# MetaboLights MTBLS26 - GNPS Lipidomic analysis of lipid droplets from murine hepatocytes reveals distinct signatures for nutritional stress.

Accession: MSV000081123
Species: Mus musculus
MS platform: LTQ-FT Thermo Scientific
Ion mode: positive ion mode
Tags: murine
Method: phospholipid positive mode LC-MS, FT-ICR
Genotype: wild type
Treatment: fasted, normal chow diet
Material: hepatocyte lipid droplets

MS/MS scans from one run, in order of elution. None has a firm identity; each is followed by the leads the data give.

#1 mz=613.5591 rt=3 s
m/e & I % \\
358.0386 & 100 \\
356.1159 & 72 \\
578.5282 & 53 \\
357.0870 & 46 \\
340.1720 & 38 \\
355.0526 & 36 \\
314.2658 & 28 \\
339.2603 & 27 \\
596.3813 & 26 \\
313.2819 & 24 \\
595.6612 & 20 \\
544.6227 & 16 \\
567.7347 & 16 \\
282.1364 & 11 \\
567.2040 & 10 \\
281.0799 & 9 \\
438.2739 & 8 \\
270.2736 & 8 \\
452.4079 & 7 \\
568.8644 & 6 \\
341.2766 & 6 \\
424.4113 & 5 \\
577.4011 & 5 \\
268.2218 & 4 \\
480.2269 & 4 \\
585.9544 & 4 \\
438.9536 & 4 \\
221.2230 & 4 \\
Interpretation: Ion formula probably C37H74NO5+. What was isolated is the M+1 isotope of that ion.

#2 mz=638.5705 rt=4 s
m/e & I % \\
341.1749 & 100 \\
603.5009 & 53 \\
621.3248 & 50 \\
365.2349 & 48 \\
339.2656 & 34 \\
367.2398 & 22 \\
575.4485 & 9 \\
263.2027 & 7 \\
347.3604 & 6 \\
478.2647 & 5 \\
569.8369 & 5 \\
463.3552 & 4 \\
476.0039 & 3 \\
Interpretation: Ion formula probably C39H76NO5+. A better scan would help confirm this. Much of the strong signal is not assigned to this ion.

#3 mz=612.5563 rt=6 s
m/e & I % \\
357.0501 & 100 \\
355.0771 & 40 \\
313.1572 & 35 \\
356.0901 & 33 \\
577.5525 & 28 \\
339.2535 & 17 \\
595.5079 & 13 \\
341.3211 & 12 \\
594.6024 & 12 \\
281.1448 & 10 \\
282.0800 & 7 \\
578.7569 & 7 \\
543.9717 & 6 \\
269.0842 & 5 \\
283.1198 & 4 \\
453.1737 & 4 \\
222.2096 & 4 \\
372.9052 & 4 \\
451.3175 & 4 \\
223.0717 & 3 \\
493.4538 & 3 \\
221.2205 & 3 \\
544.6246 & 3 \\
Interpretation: Ion formula probably C37H74NO5+. A better scan would help confirm this. Much of the strong signal is not assigned to this ion.

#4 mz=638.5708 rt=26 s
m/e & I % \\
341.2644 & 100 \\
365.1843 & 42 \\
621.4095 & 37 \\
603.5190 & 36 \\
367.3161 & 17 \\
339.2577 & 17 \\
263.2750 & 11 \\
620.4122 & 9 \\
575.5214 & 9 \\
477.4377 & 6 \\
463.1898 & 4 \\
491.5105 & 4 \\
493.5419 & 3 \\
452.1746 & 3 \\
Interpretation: Ion formula probably C39H76NO5+. Much of the strong signal is not assigned to this ion.

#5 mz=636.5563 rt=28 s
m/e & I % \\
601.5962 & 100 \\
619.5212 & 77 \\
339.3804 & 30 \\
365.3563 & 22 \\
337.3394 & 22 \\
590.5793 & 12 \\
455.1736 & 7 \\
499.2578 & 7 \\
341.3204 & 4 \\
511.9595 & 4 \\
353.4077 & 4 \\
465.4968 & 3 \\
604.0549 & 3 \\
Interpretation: Ion formula probably C39H74NO5+. A better scan would help confirm this. Much of the strong signal is not assigned to this ion.

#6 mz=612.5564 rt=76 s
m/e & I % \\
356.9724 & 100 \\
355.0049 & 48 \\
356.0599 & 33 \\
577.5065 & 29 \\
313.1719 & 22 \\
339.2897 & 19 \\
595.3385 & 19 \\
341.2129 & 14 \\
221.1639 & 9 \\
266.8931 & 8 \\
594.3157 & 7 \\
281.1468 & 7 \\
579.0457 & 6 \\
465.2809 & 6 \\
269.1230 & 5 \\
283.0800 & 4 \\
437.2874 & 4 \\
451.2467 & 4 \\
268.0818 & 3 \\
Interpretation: Ion formula probably C37H74NO5+. Much of the strong signal is not assigned to this ion.

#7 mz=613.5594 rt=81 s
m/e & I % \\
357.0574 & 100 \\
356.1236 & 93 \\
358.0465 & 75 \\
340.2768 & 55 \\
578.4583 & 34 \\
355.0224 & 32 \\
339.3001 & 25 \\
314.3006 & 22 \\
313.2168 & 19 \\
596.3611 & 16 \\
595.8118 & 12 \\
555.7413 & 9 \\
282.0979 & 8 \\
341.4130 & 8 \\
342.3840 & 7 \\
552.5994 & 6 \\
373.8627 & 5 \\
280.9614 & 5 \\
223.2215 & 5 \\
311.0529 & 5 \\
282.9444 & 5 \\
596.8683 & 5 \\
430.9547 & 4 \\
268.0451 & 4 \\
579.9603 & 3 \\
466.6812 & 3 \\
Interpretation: Ion formula probably C37H74NO5+. What was isolated is the M+1 isotope of that ion.

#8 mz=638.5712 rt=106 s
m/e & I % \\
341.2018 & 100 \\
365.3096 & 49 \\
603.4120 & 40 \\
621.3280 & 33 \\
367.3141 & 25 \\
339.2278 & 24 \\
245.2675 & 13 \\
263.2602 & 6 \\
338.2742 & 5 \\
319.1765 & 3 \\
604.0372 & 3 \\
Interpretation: Ion formula probably C39H76NO5+. Much of the strong signal is not assigned to this ion.

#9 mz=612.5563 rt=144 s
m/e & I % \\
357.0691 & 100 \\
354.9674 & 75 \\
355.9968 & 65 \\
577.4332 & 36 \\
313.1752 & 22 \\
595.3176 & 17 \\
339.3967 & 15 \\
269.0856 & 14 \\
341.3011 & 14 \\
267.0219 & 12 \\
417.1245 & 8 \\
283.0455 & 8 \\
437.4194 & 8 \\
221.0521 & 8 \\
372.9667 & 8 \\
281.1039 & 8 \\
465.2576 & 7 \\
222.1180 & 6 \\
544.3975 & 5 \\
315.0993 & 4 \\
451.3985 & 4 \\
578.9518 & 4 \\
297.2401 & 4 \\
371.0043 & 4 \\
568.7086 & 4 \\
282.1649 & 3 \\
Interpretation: Ion formula probably C37H74NO5+. Much of the strong signal is not assigned to this ion.

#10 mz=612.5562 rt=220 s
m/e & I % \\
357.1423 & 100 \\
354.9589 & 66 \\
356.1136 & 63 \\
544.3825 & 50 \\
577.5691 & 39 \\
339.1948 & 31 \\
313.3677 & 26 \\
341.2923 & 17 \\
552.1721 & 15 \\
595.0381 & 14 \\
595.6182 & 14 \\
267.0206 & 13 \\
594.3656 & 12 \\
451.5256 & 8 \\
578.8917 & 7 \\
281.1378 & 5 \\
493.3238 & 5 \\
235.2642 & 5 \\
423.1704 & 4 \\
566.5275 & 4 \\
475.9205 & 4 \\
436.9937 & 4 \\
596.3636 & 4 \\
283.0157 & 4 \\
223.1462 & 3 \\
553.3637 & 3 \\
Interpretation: Ion formula probably C37H74NO5+. A better scan would help confirm this. Much of the strong signal is not assigned to this ion.

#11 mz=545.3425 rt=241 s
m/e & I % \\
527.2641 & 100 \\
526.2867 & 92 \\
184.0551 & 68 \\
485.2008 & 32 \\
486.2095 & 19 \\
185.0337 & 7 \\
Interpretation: Ion formula probably C28H51NO7P+. What was isolated is the M+1 isotope of that ion.

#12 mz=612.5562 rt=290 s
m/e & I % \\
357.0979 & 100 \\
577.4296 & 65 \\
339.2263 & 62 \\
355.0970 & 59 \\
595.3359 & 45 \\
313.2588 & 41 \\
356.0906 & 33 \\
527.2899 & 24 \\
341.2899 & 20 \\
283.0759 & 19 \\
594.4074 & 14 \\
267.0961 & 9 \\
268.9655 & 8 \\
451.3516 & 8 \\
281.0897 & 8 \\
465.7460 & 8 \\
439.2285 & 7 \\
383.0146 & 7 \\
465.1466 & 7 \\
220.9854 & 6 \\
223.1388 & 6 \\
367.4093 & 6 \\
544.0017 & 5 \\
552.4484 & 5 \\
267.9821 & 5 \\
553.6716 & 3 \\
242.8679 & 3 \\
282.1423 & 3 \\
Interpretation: Ion formula probably C37H74NO5+. Much of the strong signal is not assigned to this ion.

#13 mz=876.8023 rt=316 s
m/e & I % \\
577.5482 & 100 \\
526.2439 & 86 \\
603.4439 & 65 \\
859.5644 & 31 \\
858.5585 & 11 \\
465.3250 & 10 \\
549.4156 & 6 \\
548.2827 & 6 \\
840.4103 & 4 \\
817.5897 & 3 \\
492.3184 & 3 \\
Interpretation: Ion formula probably C55H106NO6+. A better scan would help confirm this. Much of the strong signal is not assigned to this ion.

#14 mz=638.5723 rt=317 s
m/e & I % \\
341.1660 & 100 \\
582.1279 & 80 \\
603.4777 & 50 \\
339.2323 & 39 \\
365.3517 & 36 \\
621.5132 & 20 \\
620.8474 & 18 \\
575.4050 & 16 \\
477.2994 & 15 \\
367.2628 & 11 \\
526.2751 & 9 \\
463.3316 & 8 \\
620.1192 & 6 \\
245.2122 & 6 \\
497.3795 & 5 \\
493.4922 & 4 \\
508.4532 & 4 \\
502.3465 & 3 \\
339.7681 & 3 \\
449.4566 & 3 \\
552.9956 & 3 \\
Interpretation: Ion formula probably C39H76NO5+. A better scan would help confirm this. Much of the strong signal is not assigned to this ion.

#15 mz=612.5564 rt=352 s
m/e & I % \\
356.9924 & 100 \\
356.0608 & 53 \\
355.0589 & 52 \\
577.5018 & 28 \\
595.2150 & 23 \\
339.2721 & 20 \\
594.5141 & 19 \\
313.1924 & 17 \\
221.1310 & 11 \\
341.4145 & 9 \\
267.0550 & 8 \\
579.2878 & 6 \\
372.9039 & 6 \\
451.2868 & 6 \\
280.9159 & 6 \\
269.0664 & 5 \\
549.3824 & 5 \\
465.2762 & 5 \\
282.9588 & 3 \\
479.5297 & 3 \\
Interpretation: Ion formula probably C37H74NO5+. Much of the strong signal is not assigned to this ion.
